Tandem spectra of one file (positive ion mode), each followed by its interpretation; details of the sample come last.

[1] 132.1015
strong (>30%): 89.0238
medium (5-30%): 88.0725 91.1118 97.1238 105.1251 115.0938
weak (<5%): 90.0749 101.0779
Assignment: Ion formula probably C6H14NO2+. This scan alone may not settle the call. Some main peaks are unassigned, so the spectrum may be mixed. Observed at 4.4 min.

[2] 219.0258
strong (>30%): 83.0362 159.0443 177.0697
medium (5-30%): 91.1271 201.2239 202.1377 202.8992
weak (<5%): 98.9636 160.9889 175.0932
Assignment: Reads as inorganic or metal-containing ion. This scan alone may not settle the call. Estimated probability 0.77. Observed at 1.9 min.

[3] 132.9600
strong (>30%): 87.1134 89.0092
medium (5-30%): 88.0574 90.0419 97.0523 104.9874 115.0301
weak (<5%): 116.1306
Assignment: Reads as inorganic or metal-containing ion. This scan alone may not settle the call. Estimated probability 0.78. Observed at 3.1 min.

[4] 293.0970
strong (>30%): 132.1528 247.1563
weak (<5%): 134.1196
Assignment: Ion formula C10H17N2O8+; adduct and structure open. This scan alone may not settle the call. Some main peaks are unassigned, so the spectrum may be mixed. Observed at 1.9 min.

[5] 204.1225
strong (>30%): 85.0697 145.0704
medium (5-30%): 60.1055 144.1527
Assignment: Ion formula C9H18NO4+; adduct and structure open. This scan alone may not settle the call. Some main peaks are unassigned, so the spectrum may be mixed. Observed at 2.0 min.

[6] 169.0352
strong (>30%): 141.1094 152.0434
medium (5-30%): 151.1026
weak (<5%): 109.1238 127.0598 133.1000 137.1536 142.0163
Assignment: Ion formula C5H5N4O3+; adduct and structure open. This scan alone may not settle the call. Some main peaks are unassigned, so the spectrum may be mixed. Observed at 3.5 min.

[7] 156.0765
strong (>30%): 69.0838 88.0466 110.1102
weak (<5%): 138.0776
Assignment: Ion formula probably C6H10N3O2+. This scan alone may not settle the call. Some main peaks are unassigned, so the spectrum may be mixed. Observed at 2.8 min.

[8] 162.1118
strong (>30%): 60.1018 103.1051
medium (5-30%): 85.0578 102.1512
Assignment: Ion formula probably C7H16NO3+. This scan alone may not settle the call. Some main peaks are unassigned, so the spectrum may be mixed. Observed at 1.9 min.

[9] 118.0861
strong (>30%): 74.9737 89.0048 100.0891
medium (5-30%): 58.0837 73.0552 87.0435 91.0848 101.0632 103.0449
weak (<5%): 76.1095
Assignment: Ion formula probably C5H12NO2+. Some main peaks are unassigned, so the spectrum may be mixed. Observed at 1.3 min.

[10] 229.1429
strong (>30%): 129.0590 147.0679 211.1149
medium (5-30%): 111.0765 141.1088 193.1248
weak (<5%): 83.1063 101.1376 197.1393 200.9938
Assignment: Ion formula C12H21O4+; adduct and structure open. This scan alone may not settle the call. Some main peaks are unassigned, so the spectrum may be mixed. Observed at 1.4 min.

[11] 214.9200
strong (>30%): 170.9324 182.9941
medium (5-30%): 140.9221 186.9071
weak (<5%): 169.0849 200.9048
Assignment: Reads as inorganic or metal-containing ion. Estimated probability 0.65. Observed at 1.6 min.

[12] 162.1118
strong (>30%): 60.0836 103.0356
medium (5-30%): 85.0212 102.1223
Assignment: Ion formula probably C7H16NO3+. This scan alone may not settle the call. Some main peaks are unassigned, so the spectrum may be mixed. Observed at 1.9 min.

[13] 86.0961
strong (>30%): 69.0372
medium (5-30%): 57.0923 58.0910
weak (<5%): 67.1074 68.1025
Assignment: Ion formula probably C5H12N+. This scan alone may not settle the call. Some main peaks are unassigned, so the spectrum may be mixed. Observed at 4.6 min.

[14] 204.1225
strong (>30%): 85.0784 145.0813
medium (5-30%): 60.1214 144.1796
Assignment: Ion formula C9H18NO4+; adduct and structure open. This scan alone may not settle the call. Some main peaks are unassigned, so the spectrum may be mixed. Observed at 2.0 min.

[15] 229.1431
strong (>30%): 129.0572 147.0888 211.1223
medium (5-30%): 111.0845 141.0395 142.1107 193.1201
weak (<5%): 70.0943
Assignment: Ion formula probably C12H21O4+. This scan alone may not settle the call. Some main peaks are unassigned, so the spectrum may be mixed. Observed at 3.4 min.

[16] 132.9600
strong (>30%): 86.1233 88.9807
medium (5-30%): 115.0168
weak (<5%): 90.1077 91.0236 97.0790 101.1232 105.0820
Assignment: Reads as inorganic or metal-containing ion. This scan alone may not settle the call. Estimated probability 0.78. Observed at 3.6 min.

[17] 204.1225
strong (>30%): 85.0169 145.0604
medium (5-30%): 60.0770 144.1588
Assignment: Ion formula C9H18NO4+; adduct and structure open. This scan alone may not settle the call. Some main peaks are unassigned, so the spectrum may be mixed. Observed at 2.0 min.

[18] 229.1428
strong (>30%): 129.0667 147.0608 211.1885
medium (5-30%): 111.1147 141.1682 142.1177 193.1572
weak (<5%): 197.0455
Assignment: Ion formula probably C12H21O4+. This scan alone may not settle the call. Some main peaks are unassigned, so the spectrum may be mixed. Observed at 4.1 min.

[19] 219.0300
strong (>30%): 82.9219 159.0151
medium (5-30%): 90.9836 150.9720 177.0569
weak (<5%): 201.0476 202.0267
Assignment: Reads as inorganic or metal-containing ion. This scan alone may not settle the call. Estimated probability 0.78. Observed at 1.8 min.

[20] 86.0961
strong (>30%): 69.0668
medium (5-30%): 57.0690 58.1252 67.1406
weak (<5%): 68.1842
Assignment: Ion formula probably C5H12N+. Observed at 4.6 min.

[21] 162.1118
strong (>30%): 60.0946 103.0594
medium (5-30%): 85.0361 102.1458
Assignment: Ion formula probably C7H16NO3+. This scan alone may not settle the call. Some main peaks are unassigned, so the spectrum may be mixed. Observed at 1.9 min.

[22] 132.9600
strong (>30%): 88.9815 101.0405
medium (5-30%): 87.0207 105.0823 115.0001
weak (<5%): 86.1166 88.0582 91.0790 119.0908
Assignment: Reads as inorganic or metal-containing ion. This scan alone may not settle the call. Estimated probability 0.78. Observed at 1.5 min.

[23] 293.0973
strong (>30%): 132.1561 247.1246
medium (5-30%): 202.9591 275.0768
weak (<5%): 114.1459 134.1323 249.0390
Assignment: Ion formula probably C10H17N2O8+. Another ion of the same compound would help confirm this. Some main peaks are unassigned, so the spectrum may be mixed. Observed at 3.5 min.

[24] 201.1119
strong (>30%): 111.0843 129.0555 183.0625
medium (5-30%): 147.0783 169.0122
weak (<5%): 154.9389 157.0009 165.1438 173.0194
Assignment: Ion formula probably C10H17O4+. This scan alone may not settle the call. Some main peaks are unassigned, so the spectrum may be mixed. Observed at 1.0 min.

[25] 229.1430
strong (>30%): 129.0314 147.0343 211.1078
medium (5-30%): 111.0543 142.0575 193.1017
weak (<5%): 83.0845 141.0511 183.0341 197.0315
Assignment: Ion formula probably C12H21O4+. This scan alone may not settle the call. Some main peaks are unassigned, so the spectrum may be mixed. Observed at 4.6 min.

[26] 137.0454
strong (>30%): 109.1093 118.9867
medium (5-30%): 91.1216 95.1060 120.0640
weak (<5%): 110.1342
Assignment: Ion formula probably C5H5N4O+. This scan alone may not settle the call. Some main peaks are unassigned, so the spectrum may be mixed. Observed at 3.7 min.

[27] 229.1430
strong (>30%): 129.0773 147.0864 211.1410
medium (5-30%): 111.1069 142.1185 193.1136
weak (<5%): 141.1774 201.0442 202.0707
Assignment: Ion formula probably C12H21O4+. This scan alone may not settle the call. Some main peaks are unassigned, so the spectrum may be mixed. Observed at 3.7 min.

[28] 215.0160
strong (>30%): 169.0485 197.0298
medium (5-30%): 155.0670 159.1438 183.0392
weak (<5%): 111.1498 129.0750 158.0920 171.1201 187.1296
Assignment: Ion formula probably C6H8NaO7+. This scan alone may not settle the call. Some main peaks are unassigned, so the spectrum may be mixed. Observed at 3.5 min.

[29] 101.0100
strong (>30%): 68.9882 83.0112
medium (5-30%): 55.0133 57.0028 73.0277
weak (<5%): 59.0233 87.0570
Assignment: Reads as inorganic or metal-containing ion. This scan alone may not settle the call. Estimated probability 0.78. Observed at 1.5 min.

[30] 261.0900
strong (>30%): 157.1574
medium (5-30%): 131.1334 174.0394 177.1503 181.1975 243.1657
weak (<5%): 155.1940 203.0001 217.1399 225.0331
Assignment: Ion formula probably C8H18N2NaO4S+. This scan alone may not settle the call. Some main peaks are unassigned, so the spectrum may be mixed. Observed at 1.9 min.

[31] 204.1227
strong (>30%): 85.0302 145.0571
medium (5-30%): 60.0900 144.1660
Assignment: Ion formula probably C9H18NO4+. This scan alone may not settle the call. Some main peaks are unassigned, so the spectrum may be mixed. Observed at 2.6 min.

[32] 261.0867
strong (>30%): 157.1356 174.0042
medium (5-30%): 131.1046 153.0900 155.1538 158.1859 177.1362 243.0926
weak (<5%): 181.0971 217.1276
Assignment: Ion formula C8H18N2NaO4S+; adduct and structure open. This scan alone may not settle the call. Some main peaks are unassigned, so the spectrum may be mixed. Observed at 1.9 min.

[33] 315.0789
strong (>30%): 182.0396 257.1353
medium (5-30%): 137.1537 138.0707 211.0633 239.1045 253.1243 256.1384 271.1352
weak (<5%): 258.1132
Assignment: Ion formula probably C10H16N2NaO8+. This scan alone may not settle the call. Some main peaks are unassigned, so the spectrum may be mixed. Observed at 2.4 min.

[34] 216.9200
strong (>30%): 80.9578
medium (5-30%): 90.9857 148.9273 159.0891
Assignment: Reads as inorganic or metal-containing ion. This scan alone may not settle the call. Estimated probability 0.78. Observed at 1.8 min.

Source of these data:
Organism: Homo sapiens
MS platform: LTQ Orbitrap Velos (Thermo Scientific)
Study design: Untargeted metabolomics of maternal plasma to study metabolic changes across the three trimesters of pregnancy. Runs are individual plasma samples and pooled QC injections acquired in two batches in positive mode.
Sample metadata: material: maternal plasma
Title: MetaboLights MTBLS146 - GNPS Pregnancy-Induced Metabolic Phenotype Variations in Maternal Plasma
